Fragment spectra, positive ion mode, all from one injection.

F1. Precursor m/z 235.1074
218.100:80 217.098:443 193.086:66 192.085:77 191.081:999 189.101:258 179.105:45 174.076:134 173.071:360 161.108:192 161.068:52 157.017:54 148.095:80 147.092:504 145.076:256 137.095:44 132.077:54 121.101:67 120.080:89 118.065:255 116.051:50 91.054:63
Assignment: Losses from the precursor: CH2O2 to 189.101. Tentatively 4-(2-hydroxyethyl)-6,7-dimethyl-1H-quinoxaline-2,3-dione, Cc1cc2[nH]c(=O)c(=O)n(CCO)c2cc1C (C12H14N2O3, [M+H]+). Retention 220 s.
Chance of each structure for C12H14N2O3 [M+H]+: 4-(2-hydroxyethyl)-6,7-dimethyl-1H-quinoxaline-2,3-dione, Cc1cc2[nH]c(=O)c(=O)n(CCO)c2cc1C, p=0.57; not listed, p=0.43

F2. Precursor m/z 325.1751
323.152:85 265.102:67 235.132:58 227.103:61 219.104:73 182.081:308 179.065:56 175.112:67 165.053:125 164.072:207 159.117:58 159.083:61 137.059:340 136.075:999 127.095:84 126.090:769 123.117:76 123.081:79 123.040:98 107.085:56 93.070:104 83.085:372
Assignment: Best ion formula, uncertain: C16H25N2O5+. The call may need more than this one scan. Retention 225 s.

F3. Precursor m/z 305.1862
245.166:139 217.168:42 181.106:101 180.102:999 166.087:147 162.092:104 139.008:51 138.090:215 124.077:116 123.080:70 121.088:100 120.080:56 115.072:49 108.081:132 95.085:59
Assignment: Losses from the precursor: C2H4O2 to 245.166. By mass alone: 120.080 C8H10N+, 95.085 C7H11+. Formula candidates: C17H25N2O3+ 0.20. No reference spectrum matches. Retention 253 s.

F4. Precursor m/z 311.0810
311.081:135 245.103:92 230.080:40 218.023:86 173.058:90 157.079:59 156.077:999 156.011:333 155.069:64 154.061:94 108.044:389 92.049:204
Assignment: [M+H]+ of C12H14N4O4S, probably Sulfadimethoxine, COc1cc(NS(=O)(=O)c2ccc(N)cc2)nc(OC)n1. Likely class: Benzene and substituted derivatives. Retention 263 s.
Chance of each structure for C12H14N4O4S [M+H]+: Sulfadimethoxine, COc1cc(NS(=O)(=O)c2ccc(N)cc2)nc(OC)n1, p=0.79; sulphamoprine, COc1cc(OC)nc(NS(=O)(=O)c2ccc(N)cc2)n1, p=0.09; Sulfadoxine, COc1ncnc(NS(=O)(=O)c2ccc(N)cc2)c1OC, p=0.05; not listed, p=0.07

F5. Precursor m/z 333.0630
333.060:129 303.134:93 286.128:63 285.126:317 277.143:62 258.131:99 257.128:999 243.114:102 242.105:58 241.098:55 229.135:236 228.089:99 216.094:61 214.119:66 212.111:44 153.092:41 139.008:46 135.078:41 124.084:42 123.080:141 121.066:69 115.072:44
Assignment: Composition C12H14N4NaO4S+; not identified further. This ion alone may not settle the call. Some main peaks are unassigned, so the spectrum may be mixed. Retention 263 s.

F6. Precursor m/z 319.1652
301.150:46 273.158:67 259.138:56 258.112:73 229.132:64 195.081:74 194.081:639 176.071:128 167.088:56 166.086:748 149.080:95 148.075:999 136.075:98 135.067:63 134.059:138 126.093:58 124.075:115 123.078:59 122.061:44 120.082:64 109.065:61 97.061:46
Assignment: Likely formula C17H22N2O4 ([M+H]+, ion C17H23N2O4+). Retention 265 s.

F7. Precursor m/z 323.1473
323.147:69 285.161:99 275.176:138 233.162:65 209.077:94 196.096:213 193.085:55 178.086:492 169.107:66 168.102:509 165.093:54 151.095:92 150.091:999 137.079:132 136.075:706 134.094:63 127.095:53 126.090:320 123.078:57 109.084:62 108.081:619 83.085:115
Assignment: Best ion formula, uncertain: C15H24NaO6+. The call may need more than this one scan. Some main peaks are unassigned, so the spectrum may be mixed. Retention 266 s.

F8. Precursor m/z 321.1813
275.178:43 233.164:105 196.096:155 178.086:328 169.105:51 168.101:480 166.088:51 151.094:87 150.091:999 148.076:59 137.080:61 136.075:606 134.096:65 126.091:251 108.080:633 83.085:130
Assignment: Likely formula C17H24N2O4 ([M+H]+, ion C17H25N2O4+). A better scan would help confirm this. Retention 268 s.

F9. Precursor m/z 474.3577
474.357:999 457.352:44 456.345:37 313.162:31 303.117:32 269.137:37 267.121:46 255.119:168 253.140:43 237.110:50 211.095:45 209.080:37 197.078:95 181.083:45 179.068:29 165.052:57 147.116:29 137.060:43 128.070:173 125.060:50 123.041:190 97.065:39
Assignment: Best ion formula, uncertain: C29H48NO4+. Retention 270 s.

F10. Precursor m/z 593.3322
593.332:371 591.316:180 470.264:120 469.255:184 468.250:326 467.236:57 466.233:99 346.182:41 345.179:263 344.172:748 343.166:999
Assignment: Likely formula C33H44N4O6 ([M+H]+, ion C33H45N4O6+). Likely class: Tetrapyrroles and derivatives. Retention 278 s.
Chance of each structure for C33H44N4O6 [M+H]+: CCC1=C(C)C(=O)NC1CC1=NC(=Cc2[nH]c(CC3NC(=O)C(CC)C3C)c(C)c2CCC(=O)O)C(CCC(=O)O)=C1C (in silico), p=0.12; CCC=C(C)C(Cc1[nH]c(C=C2N=C(CC3NC(=O)C(C)=C3CC)C(C)=C2CCC(=O)O)c(CCC(=O)O)c1C)NC=O, p=0.04; not listed, p=0.84

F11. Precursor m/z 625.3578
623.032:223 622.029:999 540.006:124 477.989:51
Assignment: Composition C34H49N4O7+; not identified further. A better scan would help confirm this. Some main peaks are unassigned, so the spectrum may be mixed. Retention 280 s.

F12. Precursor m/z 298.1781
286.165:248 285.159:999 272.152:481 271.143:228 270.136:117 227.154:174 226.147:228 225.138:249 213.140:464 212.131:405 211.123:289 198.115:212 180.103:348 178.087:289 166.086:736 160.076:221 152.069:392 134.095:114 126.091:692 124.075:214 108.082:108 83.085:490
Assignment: By mass alone: 166.086 C9H12NO2+, 124.075 C7H10NO+, 83.085 C6H11+. No formula scored well. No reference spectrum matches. Retention 281 s.

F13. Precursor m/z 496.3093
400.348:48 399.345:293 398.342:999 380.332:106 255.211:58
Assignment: Best ion formula, uncertain: C27H46NO5S+. Likely class: Steroids and steroid derivatives. Retention 284 s.

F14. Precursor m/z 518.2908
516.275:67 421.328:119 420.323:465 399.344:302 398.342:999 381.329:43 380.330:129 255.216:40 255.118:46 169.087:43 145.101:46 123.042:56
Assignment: Likely formula C27H45NO5S ([M+Na]+, ion C27H45NNaO5S+). Retention 284 s.

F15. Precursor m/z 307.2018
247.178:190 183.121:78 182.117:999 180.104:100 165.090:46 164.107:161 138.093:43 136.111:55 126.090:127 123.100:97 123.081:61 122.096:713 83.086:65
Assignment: Best ion formula, uncertain: C17H27N2O3+. Retention 292 s.

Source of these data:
Study organism: Homo sapiens
Mass spectrometer: maXis
Preparation in this study: Ethanol extraction of food, fecal and plasma samples; C18 reversed-phase UHPLC, positive polarity, Bruker maXis Impact qTOF LC-MS/MS.
Method: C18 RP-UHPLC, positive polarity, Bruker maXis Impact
Extract: ethanol
Project: CIAO C18-LC-MS/MS Positive Polarity
